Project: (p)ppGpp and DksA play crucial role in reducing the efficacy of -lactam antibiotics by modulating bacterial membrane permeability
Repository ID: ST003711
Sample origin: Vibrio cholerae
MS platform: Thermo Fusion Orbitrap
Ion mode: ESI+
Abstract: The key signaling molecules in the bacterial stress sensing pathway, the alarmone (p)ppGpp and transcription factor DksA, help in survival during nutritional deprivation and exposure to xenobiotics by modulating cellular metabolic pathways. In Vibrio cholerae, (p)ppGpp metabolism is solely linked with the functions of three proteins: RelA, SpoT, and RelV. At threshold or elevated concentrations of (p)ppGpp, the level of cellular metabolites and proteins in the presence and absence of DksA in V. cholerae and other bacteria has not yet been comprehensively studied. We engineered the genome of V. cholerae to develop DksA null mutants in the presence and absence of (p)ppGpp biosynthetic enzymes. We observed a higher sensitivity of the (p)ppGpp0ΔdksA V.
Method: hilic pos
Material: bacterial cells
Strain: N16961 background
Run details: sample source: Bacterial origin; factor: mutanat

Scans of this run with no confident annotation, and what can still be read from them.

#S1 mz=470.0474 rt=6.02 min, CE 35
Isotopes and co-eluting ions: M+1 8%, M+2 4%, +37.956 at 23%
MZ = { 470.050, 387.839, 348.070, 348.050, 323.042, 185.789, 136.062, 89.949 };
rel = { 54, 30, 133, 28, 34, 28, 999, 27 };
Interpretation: Best ion formula, uncertain: C12H18N5O11P2+.
Possible structures for C12H17N5O11P2 [M+H]+ (probability): CC(=O)OC1C(O)C(COP(=O)(O)OP(=O)(O)O)OC1n1cnc2c(N)ncnc21, p=0.20 | CC(=O)C1(n2cnc3c(N)ncnc32)OC(COP(=O)(O)OP(=O)(O)O)C(O)C1O, p=0.05 | CC(=O)OP(=O)(O)OP(=O)(O)OCC1OC(n2cnc3c(N)ncnc32)C(O)C1O, p=0.03 | Nc1ncnc2c1ncn2C1OC(COP(=O)(O)OP(=O)(O)CC(=O)O)C(O)C1O, p=0.03 | not listed, p=0.69

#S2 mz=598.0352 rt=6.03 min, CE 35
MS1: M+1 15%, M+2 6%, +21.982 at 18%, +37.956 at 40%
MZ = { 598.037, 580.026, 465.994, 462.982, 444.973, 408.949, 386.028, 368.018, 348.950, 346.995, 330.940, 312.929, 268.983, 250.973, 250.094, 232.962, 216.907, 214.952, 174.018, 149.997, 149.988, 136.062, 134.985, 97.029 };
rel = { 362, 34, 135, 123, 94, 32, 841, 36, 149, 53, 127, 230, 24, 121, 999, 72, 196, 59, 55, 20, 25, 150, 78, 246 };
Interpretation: Losses from the precursor: C5H8O4 to 465.994. Best ion formula, uncertain: C15H23KN5O14P2+.
Possible structures for C15H23N5O14P2 [M+K]+ (probability): Adenosine 5'-diphosphoribose, Nc1ncnc2c1ncn2C1OC(COP(=O)(O)OP(=O)(O)OCC2OC(O)C(O)C2O)C(O)C1O, p=0.10 | not listed, p=0.90

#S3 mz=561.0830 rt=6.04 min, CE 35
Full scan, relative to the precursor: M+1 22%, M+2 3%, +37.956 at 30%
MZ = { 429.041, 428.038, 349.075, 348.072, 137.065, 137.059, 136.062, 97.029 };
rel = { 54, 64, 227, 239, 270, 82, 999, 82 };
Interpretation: [M+H]+ of C15H23N5O14P2: Adenosine 5'-diphosphoribose, Nc1ncnc2c1ncn2C1OC(COP(=O)(O)OP(=O)(O)OCC(O)C(O)C(O)C=O)C(O)C1O, or an isomer much like it. The selected precursor is its M+1 isotope peak.

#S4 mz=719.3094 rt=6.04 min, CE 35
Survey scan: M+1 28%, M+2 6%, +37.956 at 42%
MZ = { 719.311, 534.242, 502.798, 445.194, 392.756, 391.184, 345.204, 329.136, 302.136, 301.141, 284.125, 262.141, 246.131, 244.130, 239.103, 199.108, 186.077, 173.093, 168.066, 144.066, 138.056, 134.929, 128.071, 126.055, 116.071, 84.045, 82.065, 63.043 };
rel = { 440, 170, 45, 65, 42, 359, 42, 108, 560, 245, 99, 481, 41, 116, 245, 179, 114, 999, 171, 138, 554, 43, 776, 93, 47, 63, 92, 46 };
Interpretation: Likely formula C29H46N6O15 ([M+H]+, ion C29H47N6O15+).
Possible structures (probability): CC(=O)NC1C(O)OC(CO)C(O)C1OC(C)C(=O)NC(C)C(=O)NC(CCC(=O)NC(CCCC(N)C(=O)O)C(=O)NC(C)C(=O)O)C(=O)O as [M+H-H2O]+, p=0.06 | CC(=O)NC1C2OCC(O2)C(O)C1OC(C)C(=O)NC(C)C(=O)NC(CCC(=O)NC(CCCC(N)C(=O)O)C(=O)NC(C)C(=O)O)C(=O)O as [M+H]+ (in silico), p=0.06 | CC(=O)NC1C2OCC(O2)C(O)C1OC(C)C(=O)NC(C)C(=O)NC(CCC(=O)O)C(=O)NC(CCCC(N)C(=O)O)C(=O)NC(C)C(=O)O as [M+H]+, p=0.03 | not listed, p=0.85

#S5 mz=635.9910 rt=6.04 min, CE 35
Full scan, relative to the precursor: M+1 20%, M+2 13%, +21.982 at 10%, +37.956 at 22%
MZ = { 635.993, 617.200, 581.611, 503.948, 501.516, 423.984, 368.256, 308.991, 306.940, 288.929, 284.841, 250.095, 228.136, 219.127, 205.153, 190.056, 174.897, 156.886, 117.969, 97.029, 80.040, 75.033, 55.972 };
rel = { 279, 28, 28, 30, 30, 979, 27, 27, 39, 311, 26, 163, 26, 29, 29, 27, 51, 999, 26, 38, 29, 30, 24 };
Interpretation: Reads as inorganic or metal-containing ion.

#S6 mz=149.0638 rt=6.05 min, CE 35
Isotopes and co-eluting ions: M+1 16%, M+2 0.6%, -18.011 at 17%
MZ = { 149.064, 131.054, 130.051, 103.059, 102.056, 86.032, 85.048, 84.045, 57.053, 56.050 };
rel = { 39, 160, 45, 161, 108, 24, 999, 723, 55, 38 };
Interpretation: Losses from the precursor: H2O to 131.054, CH2O2 to 103.059, CH2O2 + H2O to 85.048. The ion is C5H10NO4+. The selected precursor is its M+1 isotope peak.

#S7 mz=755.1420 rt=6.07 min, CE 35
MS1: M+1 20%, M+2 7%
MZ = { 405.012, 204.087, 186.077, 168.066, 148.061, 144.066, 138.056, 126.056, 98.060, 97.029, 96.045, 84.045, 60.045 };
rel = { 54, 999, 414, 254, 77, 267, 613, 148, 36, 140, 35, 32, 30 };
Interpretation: Candidate ion formulas, none certain: C30H31N2O21+ 0.11.

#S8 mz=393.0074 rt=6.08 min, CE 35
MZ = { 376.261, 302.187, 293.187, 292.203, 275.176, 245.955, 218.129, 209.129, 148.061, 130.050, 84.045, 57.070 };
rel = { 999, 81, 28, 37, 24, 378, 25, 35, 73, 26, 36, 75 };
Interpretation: Best ion formula, uncertain: C15H15ClKN2O4S+. This ion alone may not settle the call. Much of the strong signal is not assigned to this ion. The spectrum may be mixed.

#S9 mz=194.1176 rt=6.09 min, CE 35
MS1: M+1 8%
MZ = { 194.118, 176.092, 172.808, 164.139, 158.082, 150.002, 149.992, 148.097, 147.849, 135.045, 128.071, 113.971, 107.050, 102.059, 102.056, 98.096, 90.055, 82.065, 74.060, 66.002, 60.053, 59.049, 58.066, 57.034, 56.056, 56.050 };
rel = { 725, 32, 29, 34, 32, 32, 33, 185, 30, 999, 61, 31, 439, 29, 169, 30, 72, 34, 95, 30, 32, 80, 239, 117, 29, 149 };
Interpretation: Losses from the precursor: C3H9N to 135.045. Likely formula C11H16NO2 ([M]+, ion C11H16NO2+).
Possible structures for C11H16NO2 [M]+ (probability): (4-carboxyphenyl)methyl-trimethylazanium, C[N+](C)(C)Cc1ccc(C(=O)O)cc1, p=0.43 | not listed, p=0.57

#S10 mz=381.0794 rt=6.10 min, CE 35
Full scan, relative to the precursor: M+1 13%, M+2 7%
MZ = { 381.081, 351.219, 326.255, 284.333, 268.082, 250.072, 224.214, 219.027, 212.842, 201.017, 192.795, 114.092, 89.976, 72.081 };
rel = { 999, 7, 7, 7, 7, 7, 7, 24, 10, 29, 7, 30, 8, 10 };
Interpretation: Losses from the precursor: C6H10O5 to 219.027, C6H12O6 to 201.017. The ion is C15H18NaO10+. A better scan would help confirm this.

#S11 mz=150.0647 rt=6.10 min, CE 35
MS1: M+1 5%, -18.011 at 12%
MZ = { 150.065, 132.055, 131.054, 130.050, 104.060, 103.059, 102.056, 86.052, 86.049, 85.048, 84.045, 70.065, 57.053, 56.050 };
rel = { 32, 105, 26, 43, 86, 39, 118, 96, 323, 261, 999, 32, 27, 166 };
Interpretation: Losses from the precursor: H2O to 132.055, CH2O2 + H2O to 86.049.

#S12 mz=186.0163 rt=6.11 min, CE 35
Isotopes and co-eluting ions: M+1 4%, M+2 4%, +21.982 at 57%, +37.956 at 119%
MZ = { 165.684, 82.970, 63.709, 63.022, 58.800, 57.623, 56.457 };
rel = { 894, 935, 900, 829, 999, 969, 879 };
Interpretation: The ion is C5H9KNO4+. This ion alone may not settle the call. Much of the strong signal is not assigned to this ion.

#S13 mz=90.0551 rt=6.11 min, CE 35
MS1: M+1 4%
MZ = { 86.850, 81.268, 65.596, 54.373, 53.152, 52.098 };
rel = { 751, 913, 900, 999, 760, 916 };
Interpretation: Best ion formula, uncertain: C3H8NO2+. Possibly formed in the source. Much of the strong signal is not assigned to this ion.

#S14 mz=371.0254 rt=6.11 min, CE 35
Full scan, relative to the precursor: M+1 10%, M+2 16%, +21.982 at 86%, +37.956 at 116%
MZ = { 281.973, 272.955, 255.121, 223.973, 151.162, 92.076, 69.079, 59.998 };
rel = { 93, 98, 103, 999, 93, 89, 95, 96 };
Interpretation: Reads as inorganic or metal-containing ion. A better scan would help confirm this.

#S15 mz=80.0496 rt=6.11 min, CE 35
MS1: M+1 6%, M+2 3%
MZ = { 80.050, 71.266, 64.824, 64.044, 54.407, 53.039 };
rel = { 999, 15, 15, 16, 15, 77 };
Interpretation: Losses from the precursor: HCN to 53.039. The ion is C5H6N+. A better scan would help confirm this.

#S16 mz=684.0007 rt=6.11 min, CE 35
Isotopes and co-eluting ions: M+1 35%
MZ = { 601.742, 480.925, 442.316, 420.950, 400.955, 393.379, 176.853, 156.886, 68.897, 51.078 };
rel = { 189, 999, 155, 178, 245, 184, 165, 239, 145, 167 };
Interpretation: Reads as inorganic or metal-containing ion.

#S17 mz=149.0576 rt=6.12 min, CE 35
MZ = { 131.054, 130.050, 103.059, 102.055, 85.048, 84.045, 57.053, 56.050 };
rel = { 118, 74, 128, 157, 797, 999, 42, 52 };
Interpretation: Not annotated. The spectrum may be mixed.

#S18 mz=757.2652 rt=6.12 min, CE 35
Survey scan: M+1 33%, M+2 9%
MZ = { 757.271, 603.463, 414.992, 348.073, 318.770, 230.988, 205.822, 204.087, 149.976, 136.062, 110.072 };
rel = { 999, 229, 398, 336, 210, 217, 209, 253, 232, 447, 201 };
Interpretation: Likely formula C29H46N6O15 ([M+K]+, ion C29H46KN6O15+). This ion alone may not settle the call.

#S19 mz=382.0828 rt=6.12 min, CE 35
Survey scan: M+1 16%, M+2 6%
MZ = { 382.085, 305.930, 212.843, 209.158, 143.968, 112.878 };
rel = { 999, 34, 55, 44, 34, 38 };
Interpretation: Best ion formula, uncertain: C15H18NaO10+. The selected precursor is its M+1 isotope peak.
